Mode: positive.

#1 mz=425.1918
70.066 180
84.045 83 C4H6NO+
110.072 83
114.056 85 C5H8NO2+
116.071 321 C5H10NO2+
120.081 246 C8H10N+
132.081 119 C9H10N+
144.081 107 C10H10N+
162.090 98
166.061 101
171.081 102 C12H11O+
183.149 177 C10H19N2O+
198.091 313
202.086 76 C12H12NO2+
213.124 293 C10H17N2O3+
214.120 96
228.102 85 C14H14NO2+
242.102 93
246.112 245
247.117 114
263.136 98
264.123 999
265.128 101
341.149 780 C16H23NO7+•
342.151 207
389.171 541 C20H25N2O6+ loss of 2 H2O
390.176 114
407.180 98
C20H29N2O8+; most likely C20H28N2O8 as [M+H]+. No structure assigned. Class: Carboxylic acids and derivatives. Confidence 0.96. Eluted at 164 s.
Chance of each structure for C20H28N2O8 [M+H]+: O=C(CNC(Cc1ccccc1)C(=O)N1CCCC1C(=O)O)C(O)C(O)C(O)CO (in silico), p=0.19 | O=C(O)C1CCCN1C(=O)C(Cc1ccccc1)NCC1(O)OC(CO)C(O)C1O (in silico), p=0.04 | something else, p=0.77

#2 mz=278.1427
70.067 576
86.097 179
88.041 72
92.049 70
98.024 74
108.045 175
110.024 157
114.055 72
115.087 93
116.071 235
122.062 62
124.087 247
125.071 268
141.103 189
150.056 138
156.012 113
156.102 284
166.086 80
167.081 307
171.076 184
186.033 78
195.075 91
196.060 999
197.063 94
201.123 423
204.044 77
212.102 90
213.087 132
Best ion formula, uncertain: C12H24NO4S+. This spectrum alone may not be enough to confirm it. Much of the strong signal is not assigned to this ion. Eluted at 160 s.

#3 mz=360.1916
70.066 536
116.071 464 C5H10NO2+
120.081 775 C8H10N+
121.084 63
127.087 90 C6H11N2O+
148.075 32
163.076 45 C10H11O2+
170.061 44 C11H8NO+
188.069 40
213.123 245
216.124 30
217.133 999 C13H17N2O+
218.137 106
245.128 96
263.139 363 C14H19N2O3+ loss of C5H7NO
264.141 45
[M+H]+ of C19H25N3O4; a weak lead is Pro-Phe-Pro, O=C(NC(Cc1ccccc1)C(=O)N1CCCC1C(=O)O)C1CCCN1 or something close to it. Confidence 0.56. Eluted at 165 s.
Chance of each structure for C19H25N3O4 [M+H]+: Pro-Phe-Pro, O=C(NC(Cc1ccccc1)C(=O)N1CCCC1C(=O)O)C1CCCN1, p=0.56 | Phe-Pro-Pro, NC(Cc1ccccc1)C(=O)N1CCCC1C(=O)N1CCCC1C(=O)O, p=0.08 | something else, p=0.36

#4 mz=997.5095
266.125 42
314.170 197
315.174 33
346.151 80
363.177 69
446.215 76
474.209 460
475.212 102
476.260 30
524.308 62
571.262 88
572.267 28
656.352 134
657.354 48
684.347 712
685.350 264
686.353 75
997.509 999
C46H69N12O13+; most likely C46H68N12O13 as [M+H]+. No structure assigned. Confidence 0.73. Eluted at 178 s.
Chance of each structure for C46H68N12O13 [M+H]+: CC(C)CC(NC(=O)C1CCCN1C(=O)C(CCC(N)=O)NC(=O)C(Cc1cnc[nH]1)NC(=O)C1CCCN1C(=O)C1CCC(=O)N1)C(=O)N1CCCC1C(=O)N1CCCC1C(=O)NC(C(=O)O)C(C)O (in silico), p=0.08 | CCC(C)C(NC(=O)C1CCCN1C(=O)C(CCC(N)=O)NC(=O)C(Cc1cnc[nH]1)NC(=O)C1CCCN1C(=O)C1CCC(=O)N1)C(=O)N1CCCC1C(=O)N1CCCC1C(=O)NC(C(=O)O)C(C)O (in silico), p=0.03 | something else, p=0.89

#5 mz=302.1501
70.067 34
114.055 48 C5H8NO2+
115.056 30
116.070 68 C5H10NO2+
125.071 35
130.066 124 C9H8N+
132.081 350 C9H10N+
133.082 31
142.065 94 C10H8N+
144.080 81
159.092 999 C10H11N2+
160.094 50
170.059 200
285.123 37
Likely trp-pro, NC(Cc1c[nH]c2ccccc12)C(=O)N1CCCC1C(=O)O or a close isomer (C16H19N3O3, [M+H]+). Confidence 0.85. Eluted at 169 s.
Chance of each structure for C16H19N3O3 [M+H]+: trp-pro, NC(Cc1c[nH]c2ccccc12)C(=O)N1CCCC1C(=O)O, p=0.85 | something else, p=0.15

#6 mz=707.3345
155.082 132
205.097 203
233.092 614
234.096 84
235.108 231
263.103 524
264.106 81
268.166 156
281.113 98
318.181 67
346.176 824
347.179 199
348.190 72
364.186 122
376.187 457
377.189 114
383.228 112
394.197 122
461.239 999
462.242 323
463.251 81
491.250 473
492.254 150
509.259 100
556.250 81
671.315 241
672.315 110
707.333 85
Losses from the precursor: 2 H2O to 671.315, C12H20O10 to 383.228. Low-mass fragments fit 155.082 C7H11N2O2+. No formula scored well. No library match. Eluted at 163 s.

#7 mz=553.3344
70.066 47
130.050 35
147.077 207 C5H11N2O3+
169.134 35
183.149 154 C10H19N2O+
197.128 30
211.144 250 C11H19N2O2+
212.147 37
227.103 60 C10H15N2O4+
244.129 999 C10H18N3O4+
245.132 143
310.212 40
343.198 31
553.334 107 precursor
[M+H]+ of C26H44N6O7; a weak lead is CC(C)CC(N)C(=O)N1CCCC1C(=O)NC(C(=O)N1CCCC1C(=O)NC(CCC(N)=O)C(=O)O)C(C)C or something close to it. Confidence 0.54. Eluted at 172 s.
Chance of each structure for C26H44N6O7 [M+H]+: CC(C)CC(N)C(=O)N1CCCC1C(=O)NC(C(=O)N1CCCC1C(=O)NC(CCC(N)=O)C(=O)O)C(C)C, p=0.54 | CCC(C)C(N)C(=O)N1CCCC1C(=O)NC(C(=O)N1CCCC1C(=O)NC(CCC(N)=O)C(=O)O)C(C)C (in silico), p=0.07 | something else, p=0.39

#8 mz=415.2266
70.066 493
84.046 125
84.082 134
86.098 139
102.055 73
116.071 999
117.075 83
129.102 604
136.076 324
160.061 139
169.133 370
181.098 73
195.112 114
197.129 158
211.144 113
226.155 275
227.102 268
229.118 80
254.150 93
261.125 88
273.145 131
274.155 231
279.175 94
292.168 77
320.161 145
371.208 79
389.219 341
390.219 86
Low-mass fragments fit 160.061 C6H10NO4+, 136.076 C8H10NO+, 129.102 C6H13N2O+, 116.071 C5H10NO2+, 102.055 C4H8NO2+. No formula scored well. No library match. Eluted at 170 s.

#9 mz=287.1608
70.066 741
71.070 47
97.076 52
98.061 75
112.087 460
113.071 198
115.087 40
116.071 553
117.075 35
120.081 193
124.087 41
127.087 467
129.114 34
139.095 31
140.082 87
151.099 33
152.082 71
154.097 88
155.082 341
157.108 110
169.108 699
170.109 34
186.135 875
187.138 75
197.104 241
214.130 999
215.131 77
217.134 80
Low-mass fragments fit 169.108 C7H13N4O+, 157.108 C6H13N4O+, 155.082 C7H11N2O2+, 140.082 C6H10N3O+, 127.087 C6H11N2O+, 120.081 C8H10N+, 116.071 C5H10NO2+, 113.071 C5H9N2O+, 112.087 C5H10N3+, 98.061 C5H8NO+, 97.076 C5H9N2+. No formula scored well. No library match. Eluted at 167 s.

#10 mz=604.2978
70.067 158
116.071 202 C5H10NO2+
136.076 539 C8H10NO+
169.134 711 C9H17N2O+
170.137 87
197.129 684 C10H17N2O2+
198.132 87
201.123 70 C9H17N2O3+
227.103 875 C10H15N2O4+
228.106 126
229.118 147 C10H17N2O4+
233.129 731 C13H17N2O2+
234.132 123
245.113 144 C10H17N2O5+
261.124 999 C14H17N2O3+
262.127 195
326.171 877 C15H24N3O5+
327.174 186
342.182 154 C19H24N3O3+
360.192 421 C19H26N3O4+
361.195 103
441.235 274 C20H33N4O7+
442.237 86
461.240 178 C23H33N4O6+
462.244 68
489.234 826 C24H33N4O7+
490.237 275
604.297 588 precursor
Likely beta-casochemotide-1, CC(C)C(NC(=O)C1CCCN1C(=O)C(N)Cc1ccc(O)cc1)C(=O)NC(CCC(=O)O)C(=O)N1CCCC1C(=O)O or a close isomer (C29H41N5O9, [M+H]+). Class: Polypeptides. Confidence 0.74. Eluted at 171 s.
Chance of each structure for C29H41N5O9 [M+H]+: beta-casochemotide-1, CC(C)C(NC(=O)C1CCCN1C(=O)C(N)Cc1ccc(O)cc1)C(=O)NC(CCC(=O)O)C(=O)N1CCCC1C(=O)O, p=0.74 | something else, p=0.26

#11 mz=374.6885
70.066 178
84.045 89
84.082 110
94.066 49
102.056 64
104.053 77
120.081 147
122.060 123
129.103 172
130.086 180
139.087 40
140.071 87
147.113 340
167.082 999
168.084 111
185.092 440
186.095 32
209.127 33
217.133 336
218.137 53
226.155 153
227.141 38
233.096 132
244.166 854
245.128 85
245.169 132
Low-mass fragments fit 167.082 C8H11N2O2+, 147.113 C6H15N2O2+, 140.071 C7H10NO2+, 130.086 C6H12NO2+, 122.060 C7H8NO+, 120.081 C8H10N+, 102.056 C4H8NO2+, 84.045 C4H6NO+. No formula scored well. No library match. Eluted at 180 s.

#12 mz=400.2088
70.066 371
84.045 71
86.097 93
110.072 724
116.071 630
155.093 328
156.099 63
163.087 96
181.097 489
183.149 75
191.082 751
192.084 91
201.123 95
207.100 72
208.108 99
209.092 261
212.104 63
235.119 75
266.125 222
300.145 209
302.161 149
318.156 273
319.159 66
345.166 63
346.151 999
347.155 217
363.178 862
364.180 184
Low-mass fragments fit 155.093 C6H11N4O+, 116.071 C5H10NO2+, 110.072 C5H8N3+, 86.097 C5H12N+. No formula scored well. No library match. Eluted at 180 s.

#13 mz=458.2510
70.067 231
102.056 62 C4H8NO2+
112.087 158 C5H10N3+
116.071 104 C5H10NO2+
120.081 62 C8H10N+
127.087 84 C6H11N2O+
154.098 85 C7H12N3O+
155.083 133 C7H11N2O2+
157.108 124 C6H13N4O+
169.109 278 C7H13N4O+
181.097 146 C9H13N2O2+
197.104 193 C8H13N4O2+
199.109 72
201.124 83 C9H17N2O3+
209.093 74 C10H13N2O3+
213.123 72
214.128 122
215.138 79
216.124 96 C10H18NO4+
217.130 128 C8H17N4O3+
229.155 190 C11H21N2O3+
230.139 53 C11H20NO4+
311.185 93
413.230 215 C21H29N6O3+ loss of CH3NO
414.233 50
430.256 999 C21H32N7O3+ loss of CO
431.260 314
458.250 230 precursor
Best ion formula, uncertain: C22H32N7O4+. Confidence 0.69. Eluted at 167 s.
Chance of each structure for C22H31N7O4 [M+H]+: N=C(N)NCCCC1NC(=O)CNC(=O)C2CCCN2C(=O)C(Cc2ccccc2)NC1=O (in silico), p=0.08 | N=C(N)NCCCC1NC(=O)C2CCCN2C(=O)C(Cc2ccccc2)NC(=O)CNC1=O (in silico), p=0.04 | something else, p=0.88

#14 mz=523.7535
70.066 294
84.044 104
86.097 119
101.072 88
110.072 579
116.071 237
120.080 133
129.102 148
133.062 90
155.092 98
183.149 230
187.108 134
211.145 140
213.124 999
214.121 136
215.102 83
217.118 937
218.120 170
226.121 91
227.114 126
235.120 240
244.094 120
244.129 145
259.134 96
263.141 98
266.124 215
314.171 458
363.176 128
Low-mass fragments fit 116.071 C5H10NO2+, 110.072 C5H8N3+, 101.072 C4H9N2O+, 86.097 C5H12N+, 84.044 C4H6NO+. No formula scored well. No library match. Eluted at 162 s.

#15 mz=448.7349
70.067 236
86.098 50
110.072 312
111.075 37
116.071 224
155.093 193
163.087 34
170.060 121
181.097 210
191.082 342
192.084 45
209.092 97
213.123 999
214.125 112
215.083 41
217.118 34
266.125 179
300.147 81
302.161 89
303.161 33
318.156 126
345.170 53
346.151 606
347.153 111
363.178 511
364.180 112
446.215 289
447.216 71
Low-mass fragments fit 155.093 C6H11N4O+, 116.071 C5H10NO2+, 110.072 C5H8N3+. No formula scored well. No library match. Eluted at 176 s.

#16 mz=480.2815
70.066 183
110.072 45 C5H8N3+
116.071 136 C5H10NO2+
127.087 330 C6H11N2O+
155.082 999 C7H11N2O2+
156.084 95
181.099 35
183.150 587 C10H19N2O+
184.152 46
200.090 70
211.145 120 C11H19N2O2+
213.124 159 C10H17N2O3+
214.127 59
215.140 43 C10H19N2O3+
224.139 51 C11H18N3O2+
229.154 35
240.171 200 C12H22N3O2+
241.172 40
252.134 261 C12H18N3O3+
253.140 58
268.165 90
312.189 34
337.223 458 C17H29N4O3+
338.225 91
363.175 33
365.217 152
366.218 59
480.281 52 precursor
[M+H]+ of C23H37N5O6; a weak lead is CCC(C)C(NC(=O)C1CCCN1C(=O)CNC(=O)C1CCCN1)C(=O)N1CCCC1C(=O)O or something close to it. Class: Polypeptides. Confidence 0.54. Eluted at 182 s.
Chance of each structure for C23H37N5O6 [M+H]+: CCC(C)C(NC(=O)C1CCCN1C(=O)CNC(=O)C1CCCN1)C(=O)N1CCCC1C(=O)O, p=0.54 | CC(C)CC(NC(=O)C1CCCN1C(=O)CNC(=O)C1CCCN1)C(=O)N1CCCC1C(=O)O (in silico), p=0.03 | something else, p=0.43

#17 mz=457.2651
86.097 77 C5H12N+
102.056 38
116.071 179 C5H10NO2+
129.066 45 C5H9N2O2+
170.117 38
197.129 140 C10H17N2O2+
215.139 999 C10H19N2O3+
216.142 124
225.124 52 C11H17N2O3+
243.134 280 C11H19N2O4+
244.136 39
247.111 31
Best ion formula, uncertain: C21H37N4O7+. Class: Carboxylic acids and derivatives. This scan alone may not settle the call. Confidence 0.86. Eluted at 174 s.

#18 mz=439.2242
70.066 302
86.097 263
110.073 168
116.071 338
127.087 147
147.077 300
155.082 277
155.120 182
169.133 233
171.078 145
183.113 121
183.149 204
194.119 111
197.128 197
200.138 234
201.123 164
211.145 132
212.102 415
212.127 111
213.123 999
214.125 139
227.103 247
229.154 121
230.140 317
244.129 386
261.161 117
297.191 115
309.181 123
Low-mass fragments fit 155.082 C7H11N2O2+, 147.077 C5H11N2O3+, 127.087 C6H11N2O+, 116.071 C5H10NO2+. No formula scored well. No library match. Eluted at 172 s.

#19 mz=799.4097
110.071 55 C5H8N3+
155.093 49 C6H11N4O+
191.082 63 C10H11N2O2+
211.144 55 C11H19N2O2+
229.155 260 C11H21N2O3+
266.125 170
297.091 44
325.085 44
327.100 56 C18H11N6O+
346.151 335
347.155 59
355.095 53 C19H11N6O2+
363.178 357
364.181 74
446.214 252 C19H32N3O9+
447.218 72
474.210 999
475.213 266
476.261 44 C21H38N3O9+
553.233 49
571.262 127 C26H35N8O7+
583.244 43
656.351 156
657.354 65
684.346 562 C32H46N9O8+
685.349 243
686.352 50
799.409 631 precursor
Best ion formula, uncertain: C37H55N10O10+. Confidence 0.65. Eluted at 181 s.

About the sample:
Species: Homo sapiens
Acquired on: maXis
Material: milk feed
Clinical group: preterm infant
Method: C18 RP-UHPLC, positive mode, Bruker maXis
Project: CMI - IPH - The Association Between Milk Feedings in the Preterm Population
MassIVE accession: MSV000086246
